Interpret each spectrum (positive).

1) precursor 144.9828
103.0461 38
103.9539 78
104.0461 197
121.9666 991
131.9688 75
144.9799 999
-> Likely inorganic or metal-containing ion. (p = 0.80). RT 9.3 min.

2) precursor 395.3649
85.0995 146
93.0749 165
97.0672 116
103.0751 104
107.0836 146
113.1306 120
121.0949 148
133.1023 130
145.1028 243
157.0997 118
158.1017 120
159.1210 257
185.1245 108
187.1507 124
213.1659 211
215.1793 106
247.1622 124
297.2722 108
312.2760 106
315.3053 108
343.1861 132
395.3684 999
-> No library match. No confident formula. Fragments with one fitting formula: 133.1023 C10H13+. RT 9.0 min.

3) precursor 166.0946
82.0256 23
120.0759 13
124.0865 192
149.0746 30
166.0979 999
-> Likely formula C8H11N3O ([M+H]+, ion C8H12N3O+). (p = 0.75). RT 9.8 min.

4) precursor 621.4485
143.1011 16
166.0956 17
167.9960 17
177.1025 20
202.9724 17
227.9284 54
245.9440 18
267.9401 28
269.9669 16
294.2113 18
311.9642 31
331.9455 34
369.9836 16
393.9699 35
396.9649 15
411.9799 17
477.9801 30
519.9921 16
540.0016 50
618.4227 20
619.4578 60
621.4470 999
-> Best ion formula, uncertain: C38H62NaO5+. This ion alone may not settle the call. RT 9.0 min.

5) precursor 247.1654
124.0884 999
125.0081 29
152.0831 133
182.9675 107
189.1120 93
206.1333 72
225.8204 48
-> Best ion formula, uncertain: C12H19N6+. This scan alone may not settle the call. Much of the strong signal is not assigned to this ion. RT 9.5 min.

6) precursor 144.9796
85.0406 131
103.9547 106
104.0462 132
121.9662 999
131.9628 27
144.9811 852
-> Likely inorganic or metal-containing ion. (p = 0.80). RT 9.8 min.

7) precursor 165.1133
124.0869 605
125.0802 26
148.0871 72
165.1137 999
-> Composition C8H13N4+; not identified further. This scan alone may not settle the call. (p = 0.91). RT 9.6 min.

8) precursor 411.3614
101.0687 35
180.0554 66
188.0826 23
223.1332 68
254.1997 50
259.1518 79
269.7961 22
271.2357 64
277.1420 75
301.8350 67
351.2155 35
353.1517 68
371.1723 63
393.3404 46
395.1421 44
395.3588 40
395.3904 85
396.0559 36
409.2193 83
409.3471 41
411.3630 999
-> Best ion formula, uncertain: C29H47O+. This scan alone may not settle the call. RT 9.1 min.

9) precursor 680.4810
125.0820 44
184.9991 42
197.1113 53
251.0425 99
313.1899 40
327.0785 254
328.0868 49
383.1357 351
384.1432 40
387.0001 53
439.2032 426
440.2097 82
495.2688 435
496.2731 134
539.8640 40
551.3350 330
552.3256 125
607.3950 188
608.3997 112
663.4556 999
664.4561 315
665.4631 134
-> Peaks explained: 663.4556 C42H64O4P+, 607.3950 C38H56O4P+, 495.2688 C30H40O4P+, 439.2032 C26H32O4P+. [M+NH4]+ of C42H63O4P, probably Tris(2,4-di-tert-butylphenyl)phosphate, CC(C)(C)c1ccc(OP(=O)(Oc2ccc(C(C)(C)C)cc2C(C)(C)C)Oc2ccc(C(C)(C)C)cc2C(C)(C)C)c(C(C)(C)C)c1. Class: Organic phosphoric acids and derivatives. (p = 0.82). RT 9.9 min.
Possible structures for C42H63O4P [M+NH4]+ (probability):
  Tris(2,4-di-tert-butylphenyl)phosphate, CC(C)(C)c1ccc(OP(=O)(Oc2ccc(C(C)(C)C)cc2C(C)(C)C)Oc2ccc(C(C)(C)C)cc2C(C)(C)C)c(C(C)(C)C)c1 (0.82)
  none of these (0.18)

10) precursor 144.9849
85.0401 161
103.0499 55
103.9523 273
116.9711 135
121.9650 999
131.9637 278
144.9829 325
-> Best ion formula, uncertain: C5H2N2NaS+. Much of the strong signal is not assigned to this ion. RT 9.8 min.

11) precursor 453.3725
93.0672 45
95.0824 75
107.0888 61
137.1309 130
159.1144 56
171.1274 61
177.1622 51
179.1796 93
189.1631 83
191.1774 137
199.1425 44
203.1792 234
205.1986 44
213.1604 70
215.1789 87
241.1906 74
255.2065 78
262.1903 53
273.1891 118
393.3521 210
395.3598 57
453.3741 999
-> Main product ions: 393.3521 C29H45+, 215.1789 C16H23+, 203.1792 C15H23+, 189.1631 C14H21+, 179.1796 C13H23+, 177.1622 C13H21+. Composition C31H49O2+; not identified further. RT 8.8 min.

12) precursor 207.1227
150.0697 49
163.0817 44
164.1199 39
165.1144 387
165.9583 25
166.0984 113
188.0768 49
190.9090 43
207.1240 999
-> Composition C10H15N4O+; not identified further. This scan alone may not settle the call. RT 9.4 min.

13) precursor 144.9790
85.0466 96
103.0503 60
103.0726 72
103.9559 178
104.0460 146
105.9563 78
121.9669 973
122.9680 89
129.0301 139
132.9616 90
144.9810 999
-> Likely inorganic or metal-containing ion. (p = 0.80). RT 9.5 min.

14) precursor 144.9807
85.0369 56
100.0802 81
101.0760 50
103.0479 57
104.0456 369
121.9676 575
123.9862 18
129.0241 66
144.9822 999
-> Best ion formula, uncertain: C2H7ClO3P+. This scan alone may not settle the call. RT 8.9 min.

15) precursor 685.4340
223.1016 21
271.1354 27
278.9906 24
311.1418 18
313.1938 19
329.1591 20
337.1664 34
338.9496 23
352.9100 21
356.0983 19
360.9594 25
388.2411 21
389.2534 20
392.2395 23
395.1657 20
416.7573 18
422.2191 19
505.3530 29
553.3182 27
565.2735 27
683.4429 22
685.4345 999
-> Composition C42H63NaO4P+; not identified further. This ion alone may not settle the call. RT 9.8 min.

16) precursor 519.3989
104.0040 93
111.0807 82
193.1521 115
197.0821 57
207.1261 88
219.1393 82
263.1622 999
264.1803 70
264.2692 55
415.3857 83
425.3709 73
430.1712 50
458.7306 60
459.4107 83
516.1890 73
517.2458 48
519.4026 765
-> Likely formula C30H56O5 ([M+Na]+, ion C30H56NaO5+). This scan alone may not settle the call. (p = 0.89). RT 9.0 min.

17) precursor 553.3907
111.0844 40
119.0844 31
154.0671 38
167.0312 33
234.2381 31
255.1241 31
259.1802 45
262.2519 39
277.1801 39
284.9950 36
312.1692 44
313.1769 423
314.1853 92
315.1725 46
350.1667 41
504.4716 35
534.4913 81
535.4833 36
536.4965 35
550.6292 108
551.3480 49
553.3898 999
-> [M+Na]+ of C33H54O5; a weak lead is vitamin e succinate, Cc1c(C)c2c(c(C)c1OC(=O)CCC(=O)O)CCC(C)(CCCC(C)CCCC(C)CCCC(C)C)O2 or something close to it. This scan alone may not settle the call. (p = 0.53). RT 8.9 min.
Possible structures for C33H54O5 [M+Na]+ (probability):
  vitamin e succinate, Cc1c(C)c2c(c(C)c1OC(=O)CCC(=O)O)CCC(C)(CCCC(C)CCCC(C)CCCC(C)C)O2 (0.53)
  none of these (0.47)

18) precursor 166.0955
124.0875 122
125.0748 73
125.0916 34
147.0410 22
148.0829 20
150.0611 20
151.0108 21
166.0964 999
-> Best ion formula, uncertain: C6H13N3NaO+. This scan alone may not settle the call. RT 9.2 min.

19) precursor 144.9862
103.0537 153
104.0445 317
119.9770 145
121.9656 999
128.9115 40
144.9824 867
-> Likely inorganic or metal-containing ion. This scan alone may not settle the call. (p = 0.56). RT 9.4 min.

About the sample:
Organism: Homo sapiens
Mass spectrometer: maXis
Study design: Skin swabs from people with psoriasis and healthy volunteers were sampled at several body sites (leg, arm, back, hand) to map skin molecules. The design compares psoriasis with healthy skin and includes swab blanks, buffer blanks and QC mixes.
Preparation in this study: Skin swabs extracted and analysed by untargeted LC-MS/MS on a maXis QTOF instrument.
Clinical group: psoriasis
Material: skin swab
Data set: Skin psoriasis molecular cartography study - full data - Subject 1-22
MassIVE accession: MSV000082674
